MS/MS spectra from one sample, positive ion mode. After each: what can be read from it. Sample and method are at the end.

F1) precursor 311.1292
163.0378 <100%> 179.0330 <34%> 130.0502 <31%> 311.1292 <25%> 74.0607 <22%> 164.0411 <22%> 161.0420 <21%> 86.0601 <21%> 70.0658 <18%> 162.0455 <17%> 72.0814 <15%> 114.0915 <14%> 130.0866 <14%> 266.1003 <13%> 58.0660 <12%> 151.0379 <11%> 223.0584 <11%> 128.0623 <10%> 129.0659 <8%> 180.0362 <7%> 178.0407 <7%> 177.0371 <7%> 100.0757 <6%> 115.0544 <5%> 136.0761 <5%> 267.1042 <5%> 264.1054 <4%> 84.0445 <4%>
Small ions: 136.0761 C8H10NO+, 130.0866 C6H12NO2+, 130.0502 C5H8NO3+, 115.0544 C9H7+, 114.0915 C6H12NO+, 100.0757 C5H10NO+, 86.0601 C4H8NO+, 74.0607 C3H8NO+, 72.0814 C4H10N+, 70.0658 C4H8N+. Commonly read as 70.0658 (proline immonium), though other structures fit. Observed at 2.1 min.

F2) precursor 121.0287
121.0286 <100%>[precursor] 79.0180 <34%>[C5H3O+] 88.0232 <13%> 65.0389 <13%>[C5H5+] 70.0129 <11%> 93.0335 <8%>[C6H5O+] 93.0699 <7%> 56.9653 <6%> 111.0442 <6%> 105.0700 <4%> 79.0543 <3%> 95.0491 <2%> 105.0336 <1%> 103.0543 <1%> 74.0603 <1%> 98.0363 <1%> 91.0541 <1%> 100.0243 <1%> 97.0077 <1%> 61.0401 <1%>
Ion formula probably C7H5O2+. Observed at 2.5 min.
Candidates for C7H6O3 [M+H-H2O]+, with the chance of each: Salicylic acid, O=C(O)c1ccccc1O: 0.13 | none of these: 0.87

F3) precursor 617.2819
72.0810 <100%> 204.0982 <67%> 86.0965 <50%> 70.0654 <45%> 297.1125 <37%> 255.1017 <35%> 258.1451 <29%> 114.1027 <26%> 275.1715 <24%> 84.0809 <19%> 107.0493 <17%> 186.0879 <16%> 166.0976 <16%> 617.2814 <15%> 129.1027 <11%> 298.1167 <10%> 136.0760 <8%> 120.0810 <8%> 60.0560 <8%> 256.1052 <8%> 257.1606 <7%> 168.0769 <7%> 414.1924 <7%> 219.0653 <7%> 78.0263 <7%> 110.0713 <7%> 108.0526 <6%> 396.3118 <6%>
Small ions: 168.0769 C7H10N3O2+, 166.0976 C8H12N3O+, 136.0760 C8H10NO+, 129.1027 C6H13N2O+, 120.0810 C8H10N+, 114.1027 C5H12N3+, 110.0713 C5H8N3+, 107.0493 C7H7O+, 86.0965 C5H12N+, 84.0809 C5H10N+, 72.0810 C4H10N+, 70.0654 C4H8N+. Commonly read as 86.0965 (leucine or isoleucine immonium), 84.0809 (lysine or pipecolate immonium), 70.0654 (proline immonium), though other structures fit. Tentative formulas, best first: C30H41N4O10+ (score 0.09, explains 100%). Observed at 2.8 min.

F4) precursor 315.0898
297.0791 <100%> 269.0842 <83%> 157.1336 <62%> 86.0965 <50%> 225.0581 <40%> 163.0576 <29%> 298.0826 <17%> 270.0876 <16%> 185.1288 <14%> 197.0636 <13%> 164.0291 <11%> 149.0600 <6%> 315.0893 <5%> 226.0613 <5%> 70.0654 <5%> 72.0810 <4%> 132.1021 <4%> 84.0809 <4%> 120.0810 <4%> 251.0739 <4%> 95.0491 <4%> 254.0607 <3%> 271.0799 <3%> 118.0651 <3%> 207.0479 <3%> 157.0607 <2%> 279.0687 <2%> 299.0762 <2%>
Mass differences fit H2O to 297.0791, CH2O2 to 269.0842. Small ions: 86.0965 C5H12N+. Commonly read as 86.0965 (leucine or isoleucine immonium), though other structures fit. Observed at 2.5 min.

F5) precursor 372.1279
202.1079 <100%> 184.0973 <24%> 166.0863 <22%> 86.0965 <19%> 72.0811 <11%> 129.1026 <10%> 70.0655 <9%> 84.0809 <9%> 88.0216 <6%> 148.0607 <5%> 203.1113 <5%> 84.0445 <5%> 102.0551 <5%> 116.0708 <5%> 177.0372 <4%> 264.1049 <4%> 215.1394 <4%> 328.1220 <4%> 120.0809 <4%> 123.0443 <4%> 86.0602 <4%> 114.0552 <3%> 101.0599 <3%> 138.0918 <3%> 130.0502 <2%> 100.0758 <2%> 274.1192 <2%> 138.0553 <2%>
Small ions: 148.0607 C5H10NO4+, 129.1026 C6H13N2O+, 86.0965 C5H12N+, 84.0809 C5H10N+, 72.0811 C4H10N+, 70.0655 C4H8N+. Commonly read as 86.0965 (leucine or isoleucine immonium), though other structures fit. Observed at 2.2 min.

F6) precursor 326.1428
326.1422 <100%>[precursor] 116.0708 <71%>[C5H10NO2+] 177.0372 <61%>[C10H9OS+] 114.0916 <54%>[C6H12NO+] 86.0965 <49%>[C5H12N+] 70.0654 <39%>[C4H8N+] 72.0810 <38%>[C4H10N+] 308.1315 <38%>[C16H22NO3S+] 185.1652 <32%> 86.0601 <22%>[C4H8NO+] 84.0809 <14%>[C5H10N+] 195.0477 <14%>[C10H11O2S+] 182.1181 <13%>[C10H16NO2+] 207.1132 <13%> 213.1600 <12%> 149.0421 <12%>[C9H9S+] 120.0810 <10%>[C8H10N+] 103.0390 <9%>[C4H7O3+] 146.0928 <9%> 210.1128 <8%>[C11H16NO3+] 309.1340 <8%> 101.0599 <8%>[C5H9O2+] 180.1019 <7%>[C10H14NO2+] 110.0713 <7%> 183.1495 <6%> 89.0597 <6%> 178.0404 <6%> 132.1021 <6%>[C6H14NO2+]
Ion formula probably C16H24NO4S+. Observed at 2.1 min.

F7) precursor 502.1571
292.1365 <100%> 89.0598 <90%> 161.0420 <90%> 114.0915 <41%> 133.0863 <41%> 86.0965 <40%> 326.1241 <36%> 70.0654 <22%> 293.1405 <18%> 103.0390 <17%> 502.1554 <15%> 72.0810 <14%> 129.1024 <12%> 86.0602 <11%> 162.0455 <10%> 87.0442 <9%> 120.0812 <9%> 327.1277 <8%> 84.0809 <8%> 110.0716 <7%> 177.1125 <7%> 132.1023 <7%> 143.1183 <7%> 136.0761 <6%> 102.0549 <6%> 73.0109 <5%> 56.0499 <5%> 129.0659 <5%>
Mass differences fit C6H8O6 to 326.1241. Small ions: 143.1183 C7H15N2O+, 136.0761 C8H10NO+, 133.0863 C6H13O3+, 132.1023 C6H14NO2+, 129.1024 C6H13N2O+, 120.0812 C8H10N+, 114.0915 C6H12NO+, 110.0716 C5H8N3+, 103.0390 C4H7O3+, 102.0549 C4H8NO2+, 89.0598 C4H9O2+, 87.0442 C4H7O2+, 86.0965 C5H12N+, 86.0602 C4H8NO+, 84.0809 C5H10N+, 72.0810 C4H10N+, 70.0654 C4H8N+, 56.0499 C3H6N+. Commonly read as 133.0863 (polyethylene glycol unit), 89.0598 (polyethylene glycol unit), 86.0965 (leucine or isoleucine immonium), though other structures fit. Observed at 2.6 min.

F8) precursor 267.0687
161.0420 <100%>[C10H9S+] 177.0371 <41%>[C10H9OS+] 128.0623 <40%>[C10H8+•] 267.0686 <38%>[precursor] 149.0421 <38%>[C9H9S+] 115.0544 <23%>[C9H7+] 160.0342 <16%>[C10H8S+•] 117.0700 <13%>[C9H9+] 172.0342 <12%>[C11H8S+•] 162.0453 <11%> 249.0580 <11%>[C13H13O3S+] 135.0266 <10%>[C8H7S+] 147.0265 <8%>[C9H7S+] 134.0187 <8%> 144.0572 <7%> 116.0622 <5%> 178.0405 <5%> 129.0656 <5%> 133.0651 <5%>[C9H9O+] 187.0579 <4%>[C12H11S+] 150.0456 <4%> 105.0700 <4%> 99.0441 <3%> 59.0496 <3%> 163.0378 <3%> 250.0514 <3%> 159.0264 <3%> 143.0858 <3%>
Ion formula probably C13H15O4S+. Observed at 2.8 min.

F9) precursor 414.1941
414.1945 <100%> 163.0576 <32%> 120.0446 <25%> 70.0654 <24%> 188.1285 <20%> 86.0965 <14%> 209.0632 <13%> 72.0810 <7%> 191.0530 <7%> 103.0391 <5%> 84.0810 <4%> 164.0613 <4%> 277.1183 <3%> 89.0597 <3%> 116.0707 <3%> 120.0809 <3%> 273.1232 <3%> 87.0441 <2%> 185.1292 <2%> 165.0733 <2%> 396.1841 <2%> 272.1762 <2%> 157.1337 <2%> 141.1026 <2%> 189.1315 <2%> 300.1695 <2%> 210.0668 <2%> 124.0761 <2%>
Small ions: 157.1337 C8H17N2O+, 141.1026 C7H13N2O+, 124.0761 C7H10NO+, 120.0809 C8H10N+, 116.0707 C5H10NO2+, 103.0391 C4H7O3+, 89.0597 C4H9O2+, 87.0441 C4H7O2+, 86.0965 C5H12N+, 84.0810 C5H10N+, 72.0810 C4H10N+, 70.0654 C4H8N+. Commonly read as 86.0965 (leucine or isoleucine immonium), 70.0654 (proline immonium), though other structures fit. Observed at 2.8 min.

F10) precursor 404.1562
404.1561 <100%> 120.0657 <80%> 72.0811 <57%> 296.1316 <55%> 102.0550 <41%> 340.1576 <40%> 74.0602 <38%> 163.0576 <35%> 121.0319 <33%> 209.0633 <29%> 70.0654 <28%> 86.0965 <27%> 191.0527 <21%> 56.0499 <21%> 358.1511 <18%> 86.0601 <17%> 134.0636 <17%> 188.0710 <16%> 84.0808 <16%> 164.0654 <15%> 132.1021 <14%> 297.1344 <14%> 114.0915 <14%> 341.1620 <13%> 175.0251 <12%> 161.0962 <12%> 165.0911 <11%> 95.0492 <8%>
Mass differences fit CH2O2 to 358.1511. Small ions: 132.1021 C6H14NO2+, 120.0657 C4H10NO3+, 114.0915 C6H12NO+, 102.0550 C4H8NO2+, 95.0492 C6H7O+, 86.0965 C5H12N+, 86.0601 C4H8NO+, 84.0808 C5H10N+, 74.0602 C3H8NO+, 72.0811 C4H10N+, 70.0654 C4H8N+, 56.0499 C3H6N+. Commonly read as 86.0965 (leucine or isoleucine immonium), 84.0808 (lysine or pipecolate immonium), 70.0654 (proline immonium), though other structures fit. Tentative formulas, best first: C18H30NO5S2+ (score 0.26, explains 100%). Observed at 2.8 min.

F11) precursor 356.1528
310.1472 <100%>[C16H24NO3S+] 86.0601 <40%>[C4H8NO+] 311.1504 <21%> 356.1528 <13%>[precursor] 338.1421 <12%>[C17H24NO4S+] 114.0915 <12%>[C6H12NO+] 70.0655 <8%>[C4H8N+] 179.0527 <5%>[C10H11OS+] 114.0664 <4%> 165.0734 <4%>[C10H13S+] 58.0656 <4%> 102.0550 <3%> 312.1434 <3%> 339.1454 <2%> 87.0635 <2%> 88.0216 <2%>
Ion formula probably C17H26NO5S+. Observed at 2.4 min.

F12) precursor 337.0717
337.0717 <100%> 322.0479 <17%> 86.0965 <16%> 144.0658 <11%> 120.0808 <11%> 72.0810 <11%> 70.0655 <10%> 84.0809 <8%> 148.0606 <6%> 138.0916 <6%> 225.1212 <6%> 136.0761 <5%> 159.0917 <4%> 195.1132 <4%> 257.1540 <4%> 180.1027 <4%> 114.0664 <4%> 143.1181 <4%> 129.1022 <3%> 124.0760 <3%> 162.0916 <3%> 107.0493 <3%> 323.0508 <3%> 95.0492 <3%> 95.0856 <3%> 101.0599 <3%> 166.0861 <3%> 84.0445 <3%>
Small ions: 159.0917 C10H11N2+, 144.0658 C6H10NO3+, 143.1181 C7H15N2O+, 138.0916 C8H12NO+, 136.0761 C8H10NO+, 129.1022 C6H13N2O+, 124.0760 C7H10NO+, 120.0808 C8H10N+, 114.0664 C4H8N3O+, 107.0493 C7H7O+, 101.0599 C5H9O2+, 95.0856 C7H11+, 95.0492 C6H7O+, 86.0965 C5H12N+, 84.0809 C5H10N+, 84.0445 C4H6NO+, 72.0810 C4H10N+, 70.0655 C4H8N+. Commonly read as 159.0917 (tryptophan immonium), 136.0761 (tyrosine immonium), 120.0808 (phenylalanine immonium), though other structures fit. Observed at 2.5 min.

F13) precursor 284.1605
114.0664 <100%>[C4H8N3O+] 114.0915 <56%>[C6H12NO+] 284.1602 <13%>[precursor] 115.0696 <4%> 86.0965 <4%>[C5H12N+] 116.0708 <2%> 101.0599 <2%> 70.0655 <2%> 84.0809 <2%> 240.1053 <2%>
Ion formula probably C13H22N3O4+. This ion alone may not settle the call. Observed at 2.3 min.

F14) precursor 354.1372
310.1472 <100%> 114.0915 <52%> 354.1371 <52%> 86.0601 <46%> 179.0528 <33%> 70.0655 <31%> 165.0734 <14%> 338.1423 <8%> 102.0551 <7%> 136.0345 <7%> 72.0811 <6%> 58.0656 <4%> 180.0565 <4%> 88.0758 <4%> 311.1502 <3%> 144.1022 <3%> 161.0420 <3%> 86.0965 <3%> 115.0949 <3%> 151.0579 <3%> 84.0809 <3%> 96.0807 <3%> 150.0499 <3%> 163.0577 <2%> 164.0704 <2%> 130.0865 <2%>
Mass differences fit CO2 to 310.1472. Tentative formulas, best first: C17H24NO5S+ (score 0.78, explains 95%). The first would be C17H23NO5S as [M+H]+. If C17H24NO5S+: fragment formulas: 310.1472 C16H24NO3S+, 179.0528 C10H11OS+, 165.0734 C10H13S+, 114.0915 C6H12NO+, 102.0551 C4H8NO2+, 86.0601 C4H8NO+, 72.0811 C4H10N+, 70.0655 C4H8N+, 58.0656 C3H8N+. Observed at 2.4 min.

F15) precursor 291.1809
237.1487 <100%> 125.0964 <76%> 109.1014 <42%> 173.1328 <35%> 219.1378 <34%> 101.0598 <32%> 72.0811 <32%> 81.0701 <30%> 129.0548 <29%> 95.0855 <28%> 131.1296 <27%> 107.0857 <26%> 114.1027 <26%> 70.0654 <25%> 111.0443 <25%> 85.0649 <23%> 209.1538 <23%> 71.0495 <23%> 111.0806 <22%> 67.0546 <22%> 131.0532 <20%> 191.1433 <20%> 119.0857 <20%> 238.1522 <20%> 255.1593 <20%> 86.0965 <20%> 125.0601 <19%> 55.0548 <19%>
Mass differences fit 2 H2O to 255.1593, 3 H2O to 237.1487. Small ions: 131.1296 C5H15N4+, 129.0548 C6H9O3+, 125.0964 C8H13O+, 114.1027 C5H12N3+, 111.0806 C7H11O+, 109.1014 C8H13+, 101.0598 C5H9O2+, 95.0855 C7H11+, 86.0965 C5H12N+, 85.0649 C5H9O+, 81.0701 C6H9+, 72.0811 C4H10N+, 71.0495 C4H7O+, 70.0654 C4H8N+, 67.0546 C5H7+, 55.0548 C4H7+. Commonly read as 86.0965 (leucine or isoleucine immonium), 70.0654 (proline immonium), though other structures fit. Observed at 2.5 min.

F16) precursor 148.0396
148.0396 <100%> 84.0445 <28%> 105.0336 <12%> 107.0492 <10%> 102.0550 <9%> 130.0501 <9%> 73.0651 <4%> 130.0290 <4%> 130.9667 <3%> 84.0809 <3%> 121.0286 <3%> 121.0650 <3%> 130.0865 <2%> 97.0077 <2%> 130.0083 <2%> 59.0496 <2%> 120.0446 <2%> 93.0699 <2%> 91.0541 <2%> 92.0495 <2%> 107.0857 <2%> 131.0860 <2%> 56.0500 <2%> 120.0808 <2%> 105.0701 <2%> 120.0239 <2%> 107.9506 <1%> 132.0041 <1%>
C8H6NO2+; most likely C8H5NO2 as [M+H]+. No structure assigned. Observed at 2.2 min.

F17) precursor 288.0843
288.0843 <100%>[precursor] 174.0763 <29%>[C7H12NO4+] 128.0709 <25%>[C6H10NO2+] 242.1752 <7%> 256.1657 <6%> 82.0652 <6%>[C5H8N+] 132.0295 <5%>[C4H6NO4+] 146.0813 <4%>[C6H12NO3+] 125.0962 <4%>[C8H13O+] 119.0858 <4%>[C9H11+] 159.0417 <4%>[C8H8NaO2+] 101.0599 <4%>[C5H9O2+] 84.0809 <4%>[C5H10N+] 95.0492 <4%>[C6H7O+] 207.1383 <4%> 149.0963 <4%>[C10H13O+] 70.0654 <4%>[C4H8N+] 170.0427 <4%>[C5H9NNaO4+] 216.1019 <4%> 124.0371 <4%>[C4H7NNaO2+] 230.1387 <3%> 98.0965 <3%>[C6H12N+] 86.0965 <3%>[C5H12N+] 237.1123 <3%> 99.0441 <3%>[C5H7O2+] 95.0856 <3%>[C7H11+] 86.0602 <3%>[C4H8NO+] 81.0701 <3%>[C6H9+]
[M+Na]+ of C13H15NO5, probably N-Phenylacetylglutamic acid, O=C(O)CCC(NC(=O)Cc1ccccc1)C(=O)O. This ion alone may not settle the call. Observed at 2.5 min.

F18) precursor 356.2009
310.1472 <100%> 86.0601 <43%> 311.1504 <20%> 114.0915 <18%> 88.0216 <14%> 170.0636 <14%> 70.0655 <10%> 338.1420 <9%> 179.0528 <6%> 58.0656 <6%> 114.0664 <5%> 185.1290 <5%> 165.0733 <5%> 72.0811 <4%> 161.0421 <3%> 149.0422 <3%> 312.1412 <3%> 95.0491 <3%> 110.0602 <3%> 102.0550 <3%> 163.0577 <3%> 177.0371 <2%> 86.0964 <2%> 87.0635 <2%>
Small ions: 114.0915 C6H12NO+, 114.0664 C4H8N3O+, 86.0601 C4H8NO+, 70.0655 C4H8N+, 58.0656 C3H8N+. Tentative formulas, best first: C17H30N3O3S+ (score 0.19, explains 85%). Observed at 2.3 min.

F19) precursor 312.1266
267.0686 <100%>[C13H15O4S+] 161.0420 <69%>[C10H9S+] 120.0810 <34%>[C8H10N+] 89.0598 <32%> 177.0371 <22%>[C10H9OS+] 268.0719 <16%> 149.0421 <15%>[C9H9S+] 133.0862 <15%> 128.0623 <13%>[C10H8+•] 249.0580 <12%>[C13H13O3S+] 280.1657 <10%> 172.0343 <8%> 162.0453 <8%> 115.0545 <8%>[C9H7+] 73.0287 <6%>[C3H5O2+] 135.0266 <6%>[C8H7S+] 177.1122 <5%> 80.0546 <4%> 107.0856 <4%>[C8H11+] 117.0700 <4%>[C9H9+] 85.0649 <4%>[C5H9O+] 160.0341 <4%> 102.0676 <4%> 166.0863 <3%> 187.0581 <3%> 124.0810 <3%> 99.0442 <3%> 87.0442 <3%>
Ion formula probably C15H22NO4S+. Observed at 2.8 min.
